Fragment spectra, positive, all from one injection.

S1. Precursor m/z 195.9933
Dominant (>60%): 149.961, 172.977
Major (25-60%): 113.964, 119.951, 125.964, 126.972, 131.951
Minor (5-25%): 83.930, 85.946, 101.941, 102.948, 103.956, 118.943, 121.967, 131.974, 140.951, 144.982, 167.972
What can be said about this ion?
Likely inorganic or metal-containing ion. tR 790 s.

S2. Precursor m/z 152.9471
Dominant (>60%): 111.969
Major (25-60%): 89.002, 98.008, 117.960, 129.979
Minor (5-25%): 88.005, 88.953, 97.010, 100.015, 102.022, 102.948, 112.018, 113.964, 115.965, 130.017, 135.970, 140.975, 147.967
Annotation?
Unknown. tR 790 s.

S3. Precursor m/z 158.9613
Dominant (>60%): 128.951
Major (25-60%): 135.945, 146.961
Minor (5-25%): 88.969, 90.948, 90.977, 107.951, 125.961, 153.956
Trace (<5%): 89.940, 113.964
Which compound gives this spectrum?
Likely inorganic or metal-containing ion. tR 797 s.

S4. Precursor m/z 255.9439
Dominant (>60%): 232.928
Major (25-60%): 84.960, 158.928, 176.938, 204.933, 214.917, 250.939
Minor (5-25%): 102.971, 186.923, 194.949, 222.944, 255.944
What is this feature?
Likely inorganic or metal-containing ion. tR 789 s.

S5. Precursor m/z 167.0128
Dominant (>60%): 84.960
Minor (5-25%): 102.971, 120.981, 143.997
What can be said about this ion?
Likely inorganic or metal-containing ion. tR 890 s.

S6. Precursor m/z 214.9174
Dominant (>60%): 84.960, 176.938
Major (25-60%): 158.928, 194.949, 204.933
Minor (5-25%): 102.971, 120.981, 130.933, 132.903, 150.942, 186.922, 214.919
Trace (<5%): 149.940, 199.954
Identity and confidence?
Likely inorganic or metal-containing ion. tR 789 s.

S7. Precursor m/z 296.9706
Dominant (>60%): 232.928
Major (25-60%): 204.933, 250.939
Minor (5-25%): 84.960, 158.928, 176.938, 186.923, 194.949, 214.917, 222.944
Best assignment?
Likely inorganic or metal-containing ion. tR 792 s.

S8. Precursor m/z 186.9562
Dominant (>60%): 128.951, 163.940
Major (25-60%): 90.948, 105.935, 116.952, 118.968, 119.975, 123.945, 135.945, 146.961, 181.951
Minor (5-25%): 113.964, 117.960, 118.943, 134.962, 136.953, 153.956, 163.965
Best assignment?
Likely inorganic or metal-containing ion. tR 803 s.

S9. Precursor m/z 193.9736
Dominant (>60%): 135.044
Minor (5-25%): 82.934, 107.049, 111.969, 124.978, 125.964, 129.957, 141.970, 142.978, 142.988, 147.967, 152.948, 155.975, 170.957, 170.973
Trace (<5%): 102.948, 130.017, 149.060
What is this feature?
Likely inorganic or metal-containing ion. This scan alone may not settle the call. tR 791 s.

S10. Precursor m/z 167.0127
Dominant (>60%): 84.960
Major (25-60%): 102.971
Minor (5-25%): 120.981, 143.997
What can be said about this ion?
Likely inorganic or metal-containing ion. tR 825 s.

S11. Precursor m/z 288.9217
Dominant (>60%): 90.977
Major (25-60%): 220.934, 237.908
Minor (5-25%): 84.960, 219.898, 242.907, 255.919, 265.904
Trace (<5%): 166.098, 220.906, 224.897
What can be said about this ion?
Likely inorganic or metal-containing ion. tR 791 s.

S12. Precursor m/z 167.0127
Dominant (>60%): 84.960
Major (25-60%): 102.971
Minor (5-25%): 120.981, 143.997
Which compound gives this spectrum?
Likely inorganic or metal-containing ion. tR 862 s.

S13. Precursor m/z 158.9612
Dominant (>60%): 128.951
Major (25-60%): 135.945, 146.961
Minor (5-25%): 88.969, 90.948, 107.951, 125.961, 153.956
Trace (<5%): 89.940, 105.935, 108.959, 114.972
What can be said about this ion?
Likely inorganic or metal-containing ion. tR 823 s.

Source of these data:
Source given for the study: environmental samples
Instrument: Q Exactive
Preparation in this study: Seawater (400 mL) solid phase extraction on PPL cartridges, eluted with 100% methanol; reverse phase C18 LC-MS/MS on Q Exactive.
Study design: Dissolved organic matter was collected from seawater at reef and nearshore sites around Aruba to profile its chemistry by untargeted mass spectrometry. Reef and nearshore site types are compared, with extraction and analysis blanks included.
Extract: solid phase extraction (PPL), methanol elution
Setting: nearshore
Method: C18 reverse phase, Q Exactive
Material: seawater dissolved organic matter
Depth (m): 10
Data set: DOM samples from Aruba 2019
